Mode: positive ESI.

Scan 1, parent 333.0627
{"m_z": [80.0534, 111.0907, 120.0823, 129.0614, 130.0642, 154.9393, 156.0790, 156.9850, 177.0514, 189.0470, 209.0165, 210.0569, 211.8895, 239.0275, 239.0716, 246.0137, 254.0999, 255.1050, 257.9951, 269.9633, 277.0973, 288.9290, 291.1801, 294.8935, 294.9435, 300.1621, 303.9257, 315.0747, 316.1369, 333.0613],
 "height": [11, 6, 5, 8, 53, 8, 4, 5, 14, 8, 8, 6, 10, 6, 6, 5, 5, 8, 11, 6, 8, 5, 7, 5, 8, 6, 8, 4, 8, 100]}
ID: The ion is C12H14N4NaO4S+. Another ion of the same compound would help confirm this. RT 204 s.

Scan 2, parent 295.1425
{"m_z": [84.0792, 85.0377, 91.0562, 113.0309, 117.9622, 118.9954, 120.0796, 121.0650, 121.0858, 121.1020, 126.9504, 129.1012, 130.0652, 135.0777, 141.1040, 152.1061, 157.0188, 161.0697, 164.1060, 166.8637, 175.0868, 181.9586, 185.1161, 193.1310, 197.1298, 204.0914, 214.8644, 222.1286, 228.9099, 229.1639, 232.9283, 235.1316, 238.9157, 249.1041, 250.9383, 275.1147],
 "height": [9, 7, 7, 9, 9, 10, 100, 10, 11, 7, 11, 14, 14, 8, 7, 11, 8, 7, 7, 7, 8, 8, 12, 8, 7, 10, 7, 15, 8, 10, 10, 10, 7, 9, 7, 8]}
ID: Likely formula C18H18N2O2 ([M+H]+, ion C18H19N2O2+). This scan alone may not settle the call. RT 209 s.
Annotated peaks: 175.0868 C10H11N2O+; 164.1060 C10H14NO+; 161.0697 C9H9N2O+; 152.1061 C9H14NO+; 130.0652 C9H8N+; 129.1012 C6H13N2O+; 121.0650 C8H9O+; 120.0796 C8H10N+

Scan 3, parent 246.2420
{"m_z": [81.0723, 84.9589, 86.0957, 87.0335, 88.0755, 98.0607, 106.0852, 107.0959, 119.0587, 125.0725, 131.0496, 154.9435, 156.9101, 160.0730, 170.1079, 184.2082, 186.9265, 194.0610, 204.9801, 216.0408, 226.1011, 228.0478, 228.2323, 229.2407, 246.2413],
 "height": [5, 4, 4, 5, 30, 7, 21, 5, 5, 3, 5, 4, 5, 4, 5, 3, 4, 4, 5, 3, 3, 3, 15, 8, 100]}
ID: Best ion formula, uncertain: C14H32NO2+. RT 218 s.

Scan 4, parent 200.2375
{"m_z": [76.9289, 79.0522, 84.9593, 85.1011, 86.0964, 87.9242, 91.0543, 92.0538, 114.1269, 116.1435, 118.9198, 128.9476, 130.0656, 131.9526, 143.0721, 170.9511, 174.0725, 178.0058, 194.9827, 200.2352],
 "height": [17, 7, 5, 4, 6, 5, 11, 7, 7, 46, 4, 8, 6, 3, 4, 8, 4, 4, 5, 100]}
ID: Best ion formula, uncertain: C13H30N+. RT 230 s.

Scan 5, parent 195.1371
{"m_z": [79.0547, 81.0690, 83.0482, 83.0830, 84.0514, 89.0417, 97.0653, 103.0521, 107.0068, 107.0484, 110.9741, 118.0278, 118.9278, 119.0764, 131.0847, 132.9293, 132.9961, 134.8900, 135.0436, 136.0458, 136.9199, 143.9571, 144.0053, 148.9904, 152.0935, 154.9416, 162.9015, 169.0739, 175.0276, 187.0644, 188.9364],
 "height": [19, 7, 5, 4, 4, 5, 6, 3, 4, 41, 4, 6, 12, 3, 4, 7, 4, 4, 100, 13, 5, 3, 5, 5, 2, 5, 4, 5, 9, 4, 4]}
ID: The ion is C12H19O2+. This scan alone may not settle the call. Much of the strong signal is not assigned to this ion. RT 246 s.

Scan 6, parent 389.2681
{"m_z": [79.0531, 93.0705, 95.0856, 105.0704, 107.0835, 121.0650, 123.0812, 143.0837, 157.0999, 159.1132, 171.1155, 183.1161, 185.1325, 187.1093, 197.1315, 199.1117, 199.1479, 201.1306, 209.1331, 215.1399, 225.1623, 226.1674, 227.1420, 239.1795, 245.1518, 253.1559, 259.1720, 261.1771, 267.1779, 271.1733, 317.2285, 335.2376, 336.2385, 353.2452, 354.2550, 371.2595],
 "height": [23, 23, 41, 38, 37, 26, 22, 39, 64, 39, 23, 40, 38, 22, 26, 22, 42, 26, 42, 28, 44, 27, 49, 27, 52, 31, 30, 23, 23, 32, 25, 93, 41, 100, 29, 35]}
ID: Tentatively 7-Ketodeoxycholic acid, CC(CCC(=O)O)C1CCC2C3C(=O)CC4CC(O)CCC4(C)C3CC(O)C12C (C24H38O5, [M+H-H2O]+). Class: Steroids and steroid derivatives. RT 266 s.
Chance of each structure: 7-Ketodeoxycholic acid, CC(CCC(=O)O)C1CCC2C3C(=O)CC4CC(O)CCC4(C)C3CC(O)C12C as [M+H-H2O]+, p=0.70; 9(11),(5beta)-Cholenic acid-3alpha-ol-12-one, CC(CCC(=O)O)C1CCC2C3CCC4CC(O)CCC4(C)C3=CC(=O)C12C as [M+H]+, p=0.04; none of these, p=0.26
Annotated peaks: 354.2550 C24H34O2+•; 353.2452 C24H33O2+; 335.2376 C24H31O+; 245.1518 C16H21O2+; 239.1795 C18H23+; 227.1420 C16H19O+; 225.1623 C17H21+; 199.1479 C15H19+; 199.1117 C14H15O+; 197.1315 C15H17+; 185.1325 C14H17+; 183.1161 C14H15+; 171.1155 C13H15+; 157.0999 C12H13+; 121.0650 C8H9O+; 105.0704 C8H9+; 95.0856 C7H11+; 93.0705 C7H9+; 79.0531 C6H7+

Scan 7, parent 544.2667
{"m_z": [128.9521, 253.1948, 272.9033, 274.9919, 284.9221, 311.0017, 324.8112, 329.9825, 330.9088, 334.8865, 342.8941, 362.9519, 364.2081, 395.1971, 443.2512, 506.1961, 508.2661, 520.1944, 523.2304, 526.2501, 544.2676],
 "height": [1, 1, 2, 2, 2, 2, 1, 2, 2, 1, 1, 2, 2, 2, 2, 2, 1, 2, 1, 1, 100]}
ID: Best ion formula, uncertain: C31H39NNaO6+. This scan alone may not settle the call. RT 286 s.

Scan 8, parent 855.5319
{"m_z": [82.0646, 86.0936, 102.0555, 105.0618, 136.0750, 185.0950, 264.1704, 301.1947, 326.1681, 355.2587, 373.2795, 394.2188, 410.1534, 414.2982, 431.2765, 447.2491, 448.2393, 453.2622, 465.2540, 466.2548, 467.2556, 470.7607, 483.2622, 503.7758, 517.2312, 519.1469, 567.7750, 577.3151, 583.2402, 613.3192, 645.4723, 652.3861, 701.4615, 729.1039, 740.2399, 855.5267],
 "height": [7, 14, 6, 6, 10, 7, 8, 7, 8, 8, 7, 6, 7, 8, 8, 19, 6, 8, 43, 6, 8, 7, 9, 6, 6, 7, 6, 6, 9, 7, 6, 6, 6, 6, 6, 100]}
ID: Small ions: 102.0555 C4H8NO2+, 82.0646 C5H8N+. RT 297 s.

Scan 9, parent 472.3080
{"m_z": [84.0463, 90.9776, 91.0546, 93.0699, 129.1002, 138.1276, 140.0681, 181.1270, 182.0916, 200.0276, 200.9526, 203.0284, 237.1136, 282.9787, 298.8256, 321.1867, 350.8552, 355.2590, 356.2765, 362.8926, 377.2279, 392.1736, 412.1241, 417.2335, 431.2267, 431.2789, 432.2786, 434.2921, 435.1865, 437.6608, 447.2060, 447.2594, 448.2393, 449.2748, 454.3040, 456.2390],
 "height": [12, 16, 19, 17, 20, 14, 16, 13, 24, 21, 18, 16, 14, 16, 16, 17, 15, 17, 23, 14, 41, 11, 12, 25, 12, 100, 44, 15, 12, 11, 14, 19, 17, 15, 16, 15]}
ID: Small ions: 138.1276 C9H16N+, 93.0699 C7H9+, 91.0546 C7H7+. Often a marker: 91.0546 (benzyl or tropylium); isomers are possible. RT 299 s.

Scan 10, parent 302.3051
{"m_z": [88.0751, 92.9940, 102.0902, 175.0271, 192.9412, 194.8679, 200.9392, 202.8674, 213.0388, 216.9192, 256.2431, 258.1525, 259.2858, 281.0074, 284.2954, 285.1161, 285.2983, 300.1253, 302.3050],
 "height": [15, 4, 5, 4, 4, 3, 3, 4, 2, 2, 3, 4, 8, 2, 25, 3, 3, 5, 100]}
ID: The ion is C18H40NO2+. RT 305 s.

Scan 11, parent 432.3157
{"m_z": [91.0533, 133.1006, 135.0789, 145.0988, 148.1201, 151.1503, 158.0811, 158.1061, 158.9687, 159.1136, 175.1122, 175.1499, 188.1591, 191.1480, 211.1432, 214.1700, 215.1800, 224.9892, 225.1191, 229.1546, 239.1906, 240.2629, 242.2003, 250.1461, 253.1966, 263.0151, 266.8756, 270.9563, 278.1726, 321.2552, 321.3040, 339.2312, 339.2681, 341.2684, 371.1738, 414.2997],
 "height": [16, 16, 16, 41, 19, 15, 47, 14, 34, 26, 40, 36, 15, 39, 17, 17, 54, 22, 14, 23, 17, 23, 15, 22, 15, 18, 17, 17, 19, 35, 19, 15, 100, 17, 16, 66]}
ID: Small ions: 158.0811 C7H12NO3+, 133.1006 C10H13+, 91.0533 C7H7+. Often a marker: 91.0533 (benzyl or tropylium); isomers are possible. RT 306 s.

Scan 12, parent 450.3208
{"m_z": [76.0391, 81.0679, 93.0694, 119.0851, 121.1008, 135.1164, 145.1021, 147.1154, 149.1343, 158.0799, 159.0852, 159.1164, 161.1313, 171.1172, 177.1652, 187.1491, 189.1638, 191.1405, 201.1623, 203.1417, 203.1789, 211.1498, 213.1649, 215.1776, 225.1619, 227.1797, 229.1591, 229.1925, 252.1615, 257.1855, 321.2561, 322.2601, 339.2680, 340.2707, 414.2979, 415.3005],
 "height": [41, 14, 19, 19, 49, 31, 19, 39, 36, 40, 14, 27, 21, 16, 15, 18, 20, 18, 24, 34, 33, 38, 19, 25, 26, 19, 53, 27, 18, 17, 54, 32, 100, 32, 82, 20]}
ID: Likely Glycoursodeoxycholic acid, CC(CCC(=O)NCC(=O)O)C1CCC2C3C(O)CC4CC(O)CCC4(C)C3CCC12C (C26H43NO5, [M+H]+). Class: Steroids and steroid derivatives. RT 306 s.
Chance of each structure for C26H43NO5 [M+H]+: Glycoursodeoxycholic acid, CC(CCC(=O)NCC(=O)O)C1CCC2C3C(O)CC4CC(O)CCC4(C)C3CCC12C, p=0.80; glycodeoxycholic acid, CC(CCC(=O)NCC(=O)O)C1CCC2C3CCC4CC(O)CCC4(C)C3CC(O)C12C, p=0.03; none of these, p=0.17
Annotated peaks: 414.2979 C26H40NO3+; 339.2680 C24H35O+; 321.2561 C24H33+; 229.1591 C16H21O+; 227.1797 C17H23+; 225.1619 C17H21+; 215.1776 C16H23+; 203.1789 C15H23+; 203.1417 C14H19O+; 201.1623 C15H21+; 189.1638 C14H21+; 171.1172 C13H15+; 161.1313 C12H17+; 159.1164 C12H15+; 158.0799 C7H12NO3+; 135.1164 C10H15+; 121.1008 C9H13+; 119.0851 C9H11+; 93.0694 C7H9+; 76.0391 C2H6NO2+

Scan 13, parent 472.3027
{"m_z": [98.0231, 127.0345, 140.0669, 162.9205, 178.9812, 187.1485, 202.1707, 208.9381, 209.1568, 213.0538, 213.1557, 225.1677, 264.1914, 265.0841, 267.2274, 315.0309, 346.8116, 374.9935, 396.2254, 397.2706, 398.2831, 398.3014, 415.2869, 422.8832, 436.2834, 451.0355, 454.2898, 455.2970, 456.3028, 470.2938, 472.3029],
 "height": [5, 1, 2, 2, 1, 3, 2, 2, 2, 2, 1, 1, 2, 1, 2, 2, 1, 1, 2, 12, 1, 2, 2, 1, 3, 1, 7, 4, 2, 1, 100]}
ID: Tentatively glycodeoxycholic acid, CC(CCC(=O)NCC(=O)O)C1CCC2C3CCC4CC(O)CCC4(C)C3CC(O)C12C or a related isomer (C26H43NO5, [M+Na]+). Class: Steroids and steroid derivatives. RT 306 s.
Chance of each structure for C26H43NO5 [M+Na]+: glycodeoxycholic acid, CC(CCC(=O)NCC(=O)O)C1CCC2C3CCC4CC(O)CCC4(C)C3CC(O)C12C, p=0.38; CC(CCC(=O)O)C1CCC2C3CCC4CC(OC(=O)CN)CCC4(C)C3CC(O)C12C, p=0.05; Glycohyodeoxycholic acid, CC(CCC(=O)NCC(=O)O)C1CCC2C3CC(O)C4CC(O)CCC4(C)C3CCC12C, p=0.04; none of these, p=0.53
Annotated peaks: 472.3029 C26H43NNaO5+ precursor; 455.2970 C26H42NNaO4+•; 454.2898 C26H41NNaO4+; 398.3014 C24H41NNaO2+; 397.2706 C24H38NaO3+; 267.2274 C15H32NaO2+; 264.1914 C14H27NNaO2+; 213.0538 C13H9O3+; 202.1707 C15H22+•; 187.1485 C14H19+; 140.0669 C5H11NNaO2+; 98.0231 C4H4NO2+

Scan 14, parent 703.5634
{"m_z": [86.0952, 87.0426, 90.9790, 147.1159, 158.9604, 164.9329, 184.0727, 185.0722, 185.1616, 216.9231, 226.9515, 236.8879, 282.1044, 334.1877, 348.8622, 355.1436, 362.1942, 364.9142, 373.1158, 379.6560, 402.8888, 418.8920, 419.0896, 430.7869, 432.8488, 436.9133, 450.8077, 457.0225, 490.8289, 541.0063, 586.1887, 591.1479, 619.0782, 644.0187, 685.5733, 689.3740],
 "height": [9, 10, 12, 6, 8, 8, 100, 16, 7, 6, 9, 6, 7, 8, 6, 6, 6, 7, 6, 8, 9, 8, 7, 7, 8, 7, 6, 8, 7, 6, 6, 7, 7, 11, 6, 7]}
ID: Small ions: 147.1159 C11H15+, 86.0952 C5H12N+. RT 319 s.

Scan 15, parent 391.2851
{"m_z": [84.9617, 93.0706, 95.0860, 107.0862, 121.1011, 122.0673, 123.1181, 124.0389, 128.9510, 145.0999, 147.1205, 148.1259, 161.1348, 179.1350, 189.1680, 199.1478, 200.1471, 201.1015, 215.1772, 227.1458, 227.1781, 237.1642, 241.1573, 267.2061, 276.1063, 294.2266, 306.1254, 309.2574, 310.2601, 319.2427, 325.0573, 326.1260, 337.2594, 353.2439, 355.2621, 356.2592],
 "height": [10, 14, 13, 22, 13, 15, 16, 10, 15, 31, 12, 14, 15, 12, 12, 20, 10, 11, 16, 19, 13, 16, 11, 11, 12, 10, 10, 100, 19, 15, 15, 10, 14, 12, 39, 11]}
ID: The ion is C24H39O4+. RT 329 s.

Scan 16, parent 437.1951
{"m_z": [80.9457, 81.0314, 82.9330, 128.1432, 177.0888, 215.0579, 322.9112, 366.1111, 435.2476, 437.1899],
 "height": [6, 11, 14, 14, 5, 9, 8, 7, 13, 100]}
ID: Best ion formula, uncertain: C24H30NaO6+. This scan alone may not settle the call. RT 330 s.

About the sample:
Source given for the study: multiple bacteria species
MS platform: maXis
Strain: Veillonella sp. 3_1_44
Material: bacterial culture
Extract: methanol
Method: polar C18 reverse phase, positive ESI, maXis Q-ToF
Medium: fecal culture medium with bile salts
Time: 72 h anaerobic incubation
Study: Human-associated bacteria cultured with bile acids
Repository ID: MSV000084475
